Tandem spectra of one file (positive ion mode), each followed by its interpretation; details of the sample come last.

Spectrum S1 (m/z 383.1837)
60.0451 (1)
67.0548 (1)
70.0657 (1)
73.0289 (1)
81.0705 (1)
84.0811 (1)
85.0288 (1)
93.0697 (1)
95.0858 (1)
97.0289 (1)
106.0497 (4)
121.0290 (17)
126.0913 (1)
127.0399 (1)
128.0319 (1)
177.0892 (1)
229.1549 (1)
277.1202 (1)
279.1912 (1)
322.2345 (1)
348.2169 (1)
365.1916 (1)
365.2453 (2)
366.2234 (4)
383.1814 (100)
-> By mass alone: 84.0811 C5H10N+, 73.0289 C3H5O2+, 67.0548 C5H7+, 60.0451 C2H6NO+. No formula scored well. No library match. Observed at 13.0 min.

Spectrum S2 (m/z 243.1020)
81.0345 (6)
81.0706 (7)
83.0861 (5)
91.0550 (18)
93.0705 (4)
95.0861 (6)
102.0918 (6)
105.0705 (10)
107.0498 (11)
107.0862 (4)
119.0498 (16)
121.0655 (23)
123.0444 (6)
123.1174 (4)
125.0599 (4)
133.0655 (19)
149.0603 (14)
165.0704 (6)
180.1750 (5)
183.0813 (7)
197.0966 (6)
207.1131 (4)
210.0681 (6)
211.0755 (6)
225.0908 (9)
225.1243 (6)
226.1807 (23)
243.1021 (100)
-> Composition C15H15O3+; not identified further. Observed at 13.0 min.
Peak formulas, by exact mass: 243.1021 = C15H15O3+ precursor; 211.0755 = C14H11O2+ (CH4O lost); 210.0681 = C14H10O2+•; 197.0966 = C14H13O+ (CH2O2 lost); 183.0813 = C13H11O+ (C2H4O2 lost); 165.0704 = C13H9+ (C2H6O3 lost); 149.0603 = C9H9O2+ (C6H6O lost); 133.0655 = C9H9O+; 125.0599 = C7H9O2+; 123.0444 = C7H7O2+; 121.0655 = C8H9O+; 119.0498 = C8H7O+; 107.0862 = C8H11+; 107.0498 = C7H7O+; 105.0705 = C8H9+; 95.0861 = C7H11+; 93.0705 = C7H9+; 91.0550 = C7H7+; 81.0706 = C6H9+; 81.0345 = C5H5O+

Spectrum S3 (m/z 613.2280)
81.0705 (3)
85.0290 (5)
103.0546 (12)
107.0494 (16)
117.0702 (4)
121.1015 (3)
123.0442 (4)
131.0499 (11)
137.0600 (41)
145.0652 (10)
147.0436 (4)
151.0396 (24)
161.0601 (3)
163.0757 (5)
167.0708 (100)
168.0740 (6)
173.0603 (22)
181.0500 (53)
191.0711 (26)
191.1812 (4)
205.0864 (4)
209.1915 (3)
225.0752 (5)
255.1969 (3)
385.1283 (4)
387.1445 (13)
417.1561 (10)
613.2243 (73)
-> By mass alone: 145.0652 C10H9O+, 107.0494 C7H7O+, 103.0546 C8H7+. No formula scored well. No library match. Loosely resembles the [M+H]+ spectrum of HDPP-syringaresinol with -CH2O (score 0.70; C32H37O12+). Observed at 13.0 min.

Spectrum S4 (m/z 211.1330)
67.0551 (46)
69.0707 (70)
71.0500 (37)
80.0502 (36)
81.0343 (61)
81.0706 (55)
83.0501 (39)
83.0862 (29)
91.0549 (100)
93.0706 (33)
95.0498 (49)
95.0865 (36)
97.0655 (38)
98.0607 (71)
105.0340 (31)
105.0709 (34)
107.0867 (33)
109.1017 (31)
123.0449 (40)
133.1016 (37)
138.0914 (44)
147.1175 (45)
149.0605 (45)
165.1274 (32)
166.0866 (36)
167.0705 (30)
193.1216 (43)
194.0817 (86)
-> Likely formula C12H18O3 ([M+H]+, ion C12H19O3+). Observed at 13.0 min.
Peak formulas, by exact mass: 167.0705 = C9H11O3+ (C3H8 lost); 165.1274 = C11H17O+ (CH2O2 lost); 149.0605 = C9H9O2+ (C3H10O lost); 147.1175 = C11H15+ (CH2O2 + H2O lost); 133.1016 = C10H13+ (C2H6O3 lost); 123.0449 = C7H7O2+ (C5H12O lost); 109.1017 = C8H13+; 107.0867 = C8H11+; 105.0709 = C8H9+; 105.0340 = C7H5O+; 97.0655 = C6H9O+; 95.0865 = C7H11+; 95.0498 = C6H7O+; 93.0706 = C7H9+; 91.0549 = C7H7+; 83.0862 = C6H11+; 83.0501 = C5H7O+; 81.0706 = C6H9+; 81.0343 = C5H5O+; 71.0500 = C4H7O+; 69.0707 = C5H9+; 67.0551 = C5H7+

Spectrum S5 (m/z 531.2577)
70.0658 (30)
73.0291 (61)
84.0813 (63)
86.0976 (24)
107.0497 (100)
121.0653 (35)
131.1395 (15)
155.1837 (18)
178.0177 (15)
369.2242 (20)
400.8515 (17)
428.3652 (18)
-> By mass alone: 121.0653 C8H9O+, 107.0497 C7H7O+, 84.0813 C5H10N+, 73.0291 C3H5O2+, 70.0658 C4H8N+. No formula scored well. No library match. Observed at 12.9 min.

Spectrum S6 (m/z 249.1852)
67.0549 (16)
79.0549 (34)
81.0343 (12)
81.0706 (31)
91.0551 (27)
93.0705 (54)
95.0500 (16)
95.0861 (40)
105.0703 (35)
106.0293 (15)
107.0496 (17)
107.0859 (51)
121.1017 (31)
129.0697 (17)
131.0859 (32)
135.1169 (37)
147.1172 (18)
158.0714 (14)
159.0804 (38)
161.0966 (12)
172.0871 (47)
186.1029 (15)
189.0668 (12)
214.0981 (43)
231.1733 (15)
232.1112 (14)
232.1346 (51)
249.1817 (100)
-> By mass alone: 161.0966 C11H13O+, 147.1172 C11H15+, 131.0859 C10H11+, 121.1017 C9H13+, 107.0859 C8H11+, 107.0496 C7H7O+, 105.0703 C8H9+, 95.0861 C7H11+, 95.0500 C6H7O+, 93.0705 C7H9+, 91.0551 C7H7+, 81.0706 C6H9+, 81.0343 C5H5O+, 79.0549 C6H7+, 67.0549 C5H7+. No formula scored well. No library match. Observed at 13.0 min.

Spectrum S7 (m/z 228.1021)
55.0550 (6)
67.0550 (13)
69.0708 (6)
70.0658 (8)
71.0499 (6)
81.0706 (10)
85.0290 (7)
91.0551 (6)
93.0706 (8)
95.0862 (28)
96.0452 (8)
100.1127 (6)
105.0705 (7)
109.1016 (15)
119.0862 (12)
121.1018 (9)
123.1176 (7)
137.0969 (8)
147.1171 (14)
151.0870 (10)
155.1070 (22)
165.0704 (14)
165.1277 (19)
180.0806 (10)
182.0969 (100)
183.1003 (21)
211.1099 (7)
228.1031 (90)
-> Likely formula C14H13NO2 ([M+H]+, ion C14H14NO2+). Observed at 13.0 min.
Peak formulas, by exact mass: 228.1031 = C14H14NO2+ precursor; 182.0969 = C13H12N+ (CH2O2 lost); 165.0704 = C13H9+ (CH5NO2 lost); 119.0862 = C9H11+; 105.0705 = C8H9+; 96.0452 = C5H6NO+; 93.0706 = C7H9+; 91.0551 = C7H7+; 85.0290 = C4H5O2+; 81.0706 = C6H9+; 71.0499 = C4H7O+; 70.0658 = C4H8N+; 69.0708 = C5H9+; 67.0550 = C5H7+; 55.0550 = C4H7+

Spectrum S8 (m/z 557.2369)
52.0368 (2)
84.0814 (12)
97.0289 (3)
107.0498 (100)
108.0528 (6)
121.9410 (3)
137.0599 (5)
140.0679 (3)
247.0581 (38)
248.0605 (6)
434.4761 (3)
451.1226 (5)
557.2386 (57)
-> By mass alone: 107.0498 C7H7O+, 84.0814 C5H10N+. No formula scored well. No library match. Observed at 13.0 min.

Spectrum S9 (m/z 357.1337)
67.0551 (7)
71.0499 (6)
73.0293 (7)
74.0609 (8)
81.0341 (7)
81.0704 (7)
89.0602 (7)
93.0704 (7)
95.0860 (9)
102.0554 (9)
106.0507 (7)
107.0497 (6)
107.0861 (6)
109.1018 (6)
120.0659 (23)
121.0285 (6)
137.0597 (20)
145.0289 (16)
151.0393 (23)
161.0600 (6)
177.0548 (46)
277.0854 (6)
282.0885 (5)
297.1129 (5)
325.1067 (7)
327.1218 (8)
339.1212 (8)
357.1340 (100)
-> Likely formula C20H20O6 ([M+H]+, ion C20H21O6+). Observed at 12.9 min.
Chance of each structure for C20H20O6 [M+H]+: COc1cc(C=CCOC(=O)C=Cc2ccc(O)c(OC)c2)ccc1O, p=0.17; Balanophonin, COc1cc(C2Oc3c(OC)cc(C=CC=O)cc3C2CO)ccc1O, p=0.06; something else, p=0.77
Peak formulas, by exact mass: 357.1340 = C20H21O6+ precursor; 297.1129 = C18H17O4+ (C2H4O2 lost); 177.0548 = C10H9O3+; 161.0600 = C10H9O2+; 151.0393 = C8H7O3+; 145.0289 = C9H5O2+; 137.0597 = C8H9O2+; 121.0285 = C7H5O2+; 109.1018 = C8H13+; 107.0861 = C8H11+; 107.0497 = C7H7O+; 95.0860 = C7H11+; 93.0704 = C7H9+; 89.0602 = C4H9O2+; 81.0704 = C6H9+; 81.0341 = C5H5O+; 73.0293 = C3H5O2+; 71.0499 = C4H7O+; 67.0551 = C5H7+

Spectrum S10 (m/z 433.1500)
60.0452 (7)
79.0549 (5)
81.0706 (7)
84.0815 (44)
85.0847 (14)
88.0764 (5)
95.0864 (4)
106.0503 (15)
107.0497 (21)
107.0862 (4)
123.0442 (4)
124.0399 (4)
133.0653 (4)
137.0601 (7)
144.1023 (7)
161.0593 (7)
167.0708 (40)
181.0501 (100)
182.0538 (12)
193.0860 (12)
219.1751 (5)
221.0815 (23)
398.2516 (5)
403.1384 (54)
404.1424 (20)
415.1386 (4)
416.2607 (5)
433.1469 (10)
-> By mass alone: 144.1023 C7H14NO2+, 107.0497 C7H7O+, 106.0503 C3H8NO3+, 88.0764 C4H10NO+, 84.0815 C5H10N+, 81.0706 C6H9+, 79.0549 C6H7+. No formula scored well. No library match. Observed at 13.0 min.

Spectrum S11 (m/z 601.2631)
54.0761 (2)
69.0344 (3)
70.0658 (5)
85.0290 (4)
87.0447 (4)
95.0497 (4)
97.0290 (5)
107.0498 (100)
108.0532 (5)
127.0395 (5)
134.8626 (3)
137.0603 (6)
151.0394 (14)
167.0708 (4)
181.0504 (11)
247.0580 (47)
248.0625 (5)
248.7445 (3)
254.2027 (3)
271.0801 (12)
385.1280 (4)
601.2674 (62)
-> Best ion formula, uncertain: C30H42NaO11+. Observed at 13.0 min.
Peak formulas, by exact mass: 601.2674 = C30H42NaO11+ precursor; 385.1280 = C19H22NaO7+; 271.0801 = C10H16NaO7+; 247.0580 = C11H12NaO5+; 181.0504 = C9H9O4+; 167.0708 = C9H11O3+; 151.0394 = C8H7O3+; 137.0603 = C8H9O2+; 127.0395 = C6H7O3+; 107.0498 = C7H7O+; 97.0290 = C5H5O2+; 95.0497 = C6H7O+

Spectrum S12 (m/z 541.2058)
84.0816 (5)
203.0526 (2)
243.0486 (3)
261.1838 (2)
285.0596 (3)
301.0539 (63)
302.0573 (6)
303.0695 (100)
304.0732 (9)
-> Best ion formula, uncertain: C24H38KO11+. Another ion of the same compound would help confirm this. Observed at 12.9 min.

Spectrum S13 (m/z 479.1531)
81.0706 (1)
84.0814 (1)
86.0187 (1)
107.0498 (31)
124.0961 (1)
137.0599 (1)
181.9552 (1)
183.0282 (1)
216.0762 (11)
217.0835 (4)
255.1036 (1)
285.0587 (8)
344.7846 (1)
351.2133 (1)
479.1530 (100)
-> Likely formula C21H28O11 ([M+Na]+, ion C21H28NaO11+). Observed at 12.9 min.
Peak formulas, by exact mass: 479.1530 = C21H28NaO11+ precursor; 285.0587 = C10H14NaO8+; 216.0762 = C11H13NaO3+•; 107.0498 = C7H7O+

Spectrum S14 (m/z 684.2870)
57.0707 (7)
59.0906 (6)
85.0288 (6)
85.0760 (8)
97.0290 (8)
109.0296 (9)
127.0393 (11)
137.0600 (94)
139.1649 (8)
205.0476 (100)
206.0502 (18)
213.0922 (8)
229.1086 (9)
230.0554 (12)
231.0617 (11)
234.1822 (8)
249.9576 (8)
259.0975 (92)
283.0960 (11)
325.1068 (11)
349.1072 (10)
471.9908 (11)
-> Best ion formula, uncertain: C32H46NO15+. Observed at 12.9 min.
Peak formulas, by exact mass: 259.0975 = C15H15O4+; 229.1086 = C11H17O5+; 213.0922 = C14H13O2+; 137.0600 = C8H9O2+; 127.0393 = C6H7O3+; 109.0296 = C6H5O2+; 97.0290 = C5H5O2+; 85.0288 = C4H5O2+; 57.0707 = C4H9+

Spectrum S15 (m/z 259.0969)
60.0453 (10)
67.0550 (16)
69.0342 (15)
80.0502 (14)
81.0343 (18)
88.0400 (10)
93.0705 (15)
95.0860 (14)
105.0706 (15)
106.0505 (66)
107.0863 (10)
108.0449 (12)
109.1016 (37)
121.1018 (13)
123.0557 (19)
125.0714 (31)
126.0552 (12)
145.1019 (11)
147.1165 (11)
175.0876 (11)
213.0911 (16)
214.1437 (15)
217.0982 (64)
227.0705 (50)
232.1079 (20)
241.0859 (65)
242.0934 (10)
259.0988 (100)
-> Composition C15H15O4+; not identified further. Observed at 12.9 min.

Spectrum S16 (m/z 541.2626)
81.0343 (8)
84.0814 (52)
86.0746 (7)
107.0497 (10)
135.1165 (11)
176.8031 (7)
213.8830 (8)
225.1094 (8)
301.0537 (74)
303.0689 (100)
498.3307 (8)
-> By mass alone: 107.0497 C7H7O+, 84.0814 C5H10N+, 81.0343 C5H5O+. No formula scored well. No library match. Observed at 13.0 min.

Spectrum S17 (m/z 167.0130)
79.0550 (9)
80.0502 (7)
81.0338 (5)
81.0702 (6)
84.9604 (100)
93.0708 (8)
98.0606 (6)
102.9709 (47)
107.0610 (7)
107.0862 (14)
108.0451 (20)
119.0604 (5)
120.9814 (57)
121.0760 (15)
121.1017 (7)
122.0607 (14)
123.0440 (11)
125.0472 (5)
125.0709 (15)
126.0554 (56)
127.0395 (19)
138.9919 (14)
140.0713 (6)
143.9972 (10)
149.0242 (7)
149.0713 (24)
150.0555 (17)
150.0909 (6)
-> Reads as calcium adduct ion (CaC5H7N2O2+). Observed at 12.9 min.

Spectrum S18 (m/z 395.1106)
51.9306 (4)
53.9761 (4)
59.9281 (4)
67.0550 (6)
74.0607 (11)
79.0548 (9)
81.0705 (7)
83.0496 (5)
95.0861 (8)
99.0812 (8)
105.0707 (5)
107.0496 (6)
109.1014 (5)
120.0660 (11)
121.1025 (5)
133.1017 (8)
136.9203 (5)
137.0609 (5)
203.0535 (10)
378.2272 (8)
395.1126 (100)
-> Best ion formula, uncertain: C20H20NaO7+. This scan alone may not settle the call. Observed at 13.0 min.
Peak formulas, by exact mass: 395.1126 = C20H20NaO7+ precursor; 203.0535 = C6H12NaO6+; 137.0609 = C8H9O2+; 133.1017 = C10H13+; 121.1025 = C9H13+; 109.1014 = C8H13+; 107.0496 = C7H7O+; 105.0707 = C8H9+; 99.0812 = C6H11O+; 95.0861 = C7H11+; 83.0496 = C5H7O+; 81.0705 = C6H9+; 79.0548 = C6H7+; 67.0550 = C5H7+

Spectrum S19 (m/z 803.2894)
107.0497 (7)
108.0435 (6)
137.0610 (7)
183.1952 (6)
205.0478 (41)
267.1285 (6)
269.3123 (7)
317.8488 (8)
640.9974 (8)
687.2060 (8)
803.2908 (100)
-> Likely formula C41H48O15 ([M+Na]+, ion C41H48NaO15+). This scan alone may not settle the call. Observed at 13.0 min.
Chance of each structure for C41H48O15 [M+Na]+: COc1cc(C(O)C(CO)Oc2ccc(C(O)C(CO)Oc3c(OC)cc(C4Oc5c(OC)cc(C=CCO)cc5C4CO)cc3OC)cc2OC)ccc1O (in silico), p=0.17; something else, p=0.83
Peak formulas, by exact mass: 803.2908 = C41H48NaO15+ precursor; 205.0478 = C9H10NaO4+; 137.0610 = C8H9O2+; 107.0497 = C7H7O+

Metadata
Source: Cyrtopodium glutiniferum
Instrument: Q Exactive Plus
Preparation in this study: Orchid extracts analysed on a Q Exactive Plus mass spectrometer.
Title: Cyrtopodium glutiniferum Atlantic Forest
